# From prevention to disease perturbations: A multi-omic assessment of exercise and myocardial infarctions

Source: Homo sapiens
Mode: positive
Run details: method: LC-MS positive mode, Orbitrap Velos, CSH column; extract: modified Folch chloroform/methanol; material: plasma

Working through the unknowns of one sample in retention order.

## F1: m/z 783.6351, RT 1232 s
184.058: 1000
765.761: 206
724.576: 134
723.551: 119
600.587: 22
Composition C45H88N2O6P+; not identified further. A better scan would help confirm this. Much of the strong signal is not assigned to this ion.

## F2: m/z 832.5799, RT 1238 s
649.517: 1000
146.982: 400 "C2H5NaO4P+"
627.534: 151
773.508: 144 "C43H75NaO8P+ (C3H9N lost)"
341.305: 78 "C21H41O3+"
489.238: 45 "C25H39NaO6P+"
832.582: 35 "precursor"
A weak lead: PC 38:4, C46H84NO8P, [M+Na]+. Estimated probability 0.50.

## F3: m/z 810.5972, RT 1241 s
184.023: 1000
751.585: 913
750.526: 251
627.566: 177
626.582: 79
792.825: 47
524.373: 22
Ion formula probably C46H85NO8P+. A better scan would help confirm this.

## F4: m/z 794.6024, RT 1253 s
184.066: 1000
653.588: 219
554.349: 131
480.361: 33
Ion formula probably C46H85NO7P+. A better scan would help confirm this.

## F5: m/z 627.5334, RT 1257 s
341.305: 1000 "C21H41O3+"
627.534: 381 "precursor"
95.085: 277 "C7H11+"
119.085: 232 "C9H11+"
203.179: 195 "C15H23+"
109.101: 188 "C8H13+"
133.101: 186 "C10H13+"
91.054: 183 "C7H7+"
105.070: 166 "C8H9+"
93.070: 116 "C7H9+"
Ion formula probably C41H71O4+.

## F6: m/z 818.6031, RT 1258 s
184.027: 1000 "C8H9O3P+•"
759.531: 403 "C45H76O7P+ (C3H9N lost)"
550.277: 156
758.531: 143
774.498: 121
676.562: 101 "C38H79NO6P+"
677.625: 60 "C47H81O2+"
775.498: 59
675.493: 32
508.370: 31
Likely the lipid PC O-40:7 (C48H84NO7P, [M+H]+). A better scan would help confirm this. Estimated probability 0.76.

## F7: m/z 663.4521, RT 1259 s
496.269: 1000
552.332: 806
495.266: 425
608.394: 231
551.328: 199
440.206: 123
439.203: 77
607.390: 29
[M+H]+ of C42H63O4P, probably Tris(2,4-di-tert-butylphenyl)phosphate, CC(C)(C)c1ccc(OP(=O)(Oc2ccc(C(C)(C)C)cc2C(C)(C)C)Oc2ccc(C(C)(C)C)cc2C(C)(C)C)c(C(C)(C)C)c1.

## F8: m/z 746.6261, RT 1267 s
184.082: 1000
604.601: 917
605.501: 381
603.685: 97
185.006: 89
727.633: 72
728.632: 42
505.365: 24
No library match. Formula candidates: C46H84NO6+ (68% of fragment height). Under C46H84NO6+: fragments: 604.601 C40H78NO2+, 184.082 C5H14NO6+.

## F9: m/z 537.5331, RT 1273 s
282.279: 1000 "C18H36NO+"
299.306: 497 "C18H39N2O+"
281.296: 276 "C18H37N2+"
254.248: 252 "C16H32NO+"
310.311: 243 "C20H40NO+"
283.282: 141
271.275: 111 "C16H35N2O+"
327.337: 108 "C20H43N2O+"
300.309: 72
253.264: 67 "C16H33N2+"
Tentatively N-[2-(hexadecanoylamino)ethyl]hexadecanamide, CCCCCCCCCCCCCCCC(=O)NCCNC(=O)CCCCCCCCCCCCCCC or a related isomer (C34H68N2O2, [M+H]+). Class: Fatty Acyls. Estimated probability 0.56.
Structure candidates for C34H68N2O2 [M+H]+, most likely first: N-[2-(hexadecanoylamino)ethyl]hexadecanamide, CCCCCCCCCCCCCCCC(=O)NCCNC(=O)CCCCCCCCCCCCCCC, p=56%; CCCCCCCCCCCCCCCCCC(=O)NCCNC(=O)CCCCCCCCCCCCC (in silico), p=4%; none of these, p=40%

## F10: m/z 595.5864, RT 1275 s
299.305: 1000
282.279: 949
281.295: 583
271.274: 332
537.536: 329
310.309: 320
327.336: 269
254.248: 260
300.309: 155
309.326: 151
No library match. Formula candidates: C36H75N4O2+ (80% of fragment height).

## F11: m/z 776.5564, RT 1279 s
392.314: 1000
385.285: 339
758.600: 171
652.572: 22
Composition C45H79NO7P+; not identified further. A better scan would help confirm this.

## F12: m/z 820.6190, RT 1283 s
184.008: 1000
760.606: 866
761.547: 613 "C45H78O7P+ (C3H9N lost)"
552.321: 79
526.285: 48
637.559: 43
636.555: 40
759.648: 24
Ion formula probably C48H87NO7P+. Class: Glycerophospholipids. A better scan would help confirm this. Estimated probability 0.83.

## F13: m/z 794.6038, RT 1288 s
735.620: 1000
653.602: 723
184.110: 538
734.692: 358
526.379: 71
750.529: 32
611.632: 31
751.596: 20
Ion formula probably C46H85NO7P+. A better scan would help confirm this.

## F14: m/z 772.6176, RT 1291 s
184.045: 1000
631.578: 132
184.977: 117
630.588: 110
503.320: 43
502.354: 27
Ion formula probably C44H87NO7P+. A better scan would help confirm this.

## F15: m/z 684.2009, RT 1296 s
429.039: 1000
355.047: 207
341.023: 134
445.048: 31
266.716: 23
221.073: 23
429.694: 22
Reads as siloxane background ion. A better scan would help confirm this. Estimated probability 0.93.

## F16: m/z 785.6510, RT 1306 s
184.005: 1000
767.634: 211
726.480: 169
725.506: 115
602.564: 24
Ion formula probably C45H90N2O6P+. A better scan would help confirm this.

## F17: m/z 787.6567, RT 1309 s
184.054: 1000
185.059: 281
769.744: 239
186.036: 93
Ion formula probably C45H90N2O6P+. What was isolated is the M+2 isotope of that ion.

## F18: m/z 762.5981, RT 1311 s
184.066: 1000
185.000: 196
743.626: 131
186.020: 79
Composition C42H85NO8P+; not identified further.

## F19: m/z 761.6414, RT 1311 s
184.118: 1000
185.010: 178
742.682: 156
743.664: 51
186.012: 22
Ion formula probably C43H88N2O6P+. What was isolated is the M+2 isotope of that ion.

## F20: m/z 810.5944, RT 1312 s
146.982: 1000 "C2H5NaO4P+"
627.531: 889 "C39H72NaO4+"
605.550: 557
184.073: 302
751.524: 284 "C41H77NaO8P+ (C3H9N lost)"
810.598: 121 "precursor"
467.253: 75 "C23H41NaO6P+"
Composition C44H86NNaO8P+; not identified further. A better scan would help confirm this. Estimated probability 0.92.

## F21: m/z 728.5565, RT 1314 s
392.328: 1000 "C21H47NO3P+"
337.385: 253
710.599: 123
587.552: 21
Ion formula probably C41H79NO7P+. Class: Glycerophospholipids. Estimated probability 0.78.

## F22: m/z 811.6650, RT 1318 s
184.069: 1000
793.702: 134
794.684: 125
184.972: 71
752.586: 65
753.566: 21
Ion formula probably C47H92N2O6P+.

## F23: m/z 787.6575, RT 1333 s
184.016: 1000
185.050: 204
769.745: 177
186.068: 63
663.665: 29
A weak lead: SM 40:2;O2, C45H89N2O6P, [M+H]+. What was isolated is the M+2 isotope of that ion. Estimated probability 0.67.

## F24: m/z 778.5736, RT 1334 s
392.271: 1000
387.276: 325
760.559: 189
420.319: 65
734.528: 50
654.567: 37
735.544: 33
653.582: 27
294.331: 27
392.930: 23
Composition C45H81NO7P+; not identified further. Class: Glycerophospholipids. A better scan would help confirm this. Estimated probability 0.94.

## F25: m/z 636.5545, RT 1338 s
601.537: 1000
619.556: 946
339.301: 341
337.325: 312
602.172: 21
Ion formula probably C39H74NO5+. A better scan would help confirm this.

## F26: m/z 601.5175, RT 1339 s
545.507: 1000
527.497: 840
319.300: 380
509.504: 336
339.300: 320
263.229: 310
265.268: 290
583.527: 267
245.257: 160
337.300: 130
Ion formula probably C39H69O4+. A better scan would help confirm this. Much of the strong signal is not assigned to this ion.

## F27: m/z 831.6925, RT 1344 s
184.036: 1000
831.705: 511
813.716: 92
Ion formula probably C47H96N2O7P+. A better scan would help confirm this.

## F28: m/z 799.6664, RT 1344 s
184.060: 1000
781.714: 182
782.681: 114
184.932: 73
Ion formula probably C46H92N2O6P+. A better scan would help confirm this.

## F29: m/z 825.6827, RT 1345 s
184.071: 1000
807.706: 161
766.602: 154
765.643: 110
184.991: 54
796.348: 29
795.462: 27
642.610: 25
Composition C48H94N2O6P+; not identified further. A better scan would help confirm this. Much of the strong signal is not assigned to this ion.

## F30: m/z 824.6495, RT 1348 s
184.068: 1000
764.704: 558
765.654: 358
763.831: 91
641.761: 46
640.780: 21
Ion formula probably C48H91NO7P+. A better scan would help confirm this. Much of the strong signal is not assigned to this ion.

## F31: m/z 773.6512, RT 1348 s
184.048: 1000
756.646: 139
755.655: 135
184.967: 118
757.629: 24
Ion formula probably C44H90N2O6P+. A better scan would help confirm this.

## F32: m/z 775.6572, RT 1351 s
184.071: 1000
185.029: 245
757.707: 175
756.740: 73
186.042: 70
Composition C44H90N2O6P+; not identified further. What was isolated is the M+2 isotope of that ion.

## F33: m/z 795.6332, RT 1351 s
612.569: 1000
613.572: 478
736.561: 427 "C41H80NNaO6P+ (C3H9N lost)"
737.565: 231
146.982: 183 "C2H5NaO4P+"
184.073: 38
614.578: 33
795.635: 32 "precursor"
572.576: 28
590.588: 27
C44H89N2NaO6P+; most likely C44H89N2O6P as [M+Na]+. No structure assigned. Class: Sphingolipids. Estimated probability 0.78.

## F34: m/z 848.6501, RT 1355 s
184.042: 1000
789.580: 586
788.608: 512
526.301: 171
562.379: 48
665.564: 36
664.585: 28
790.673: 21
Ion formula probably C50H91NO7P+. A better scan would help confirm this.
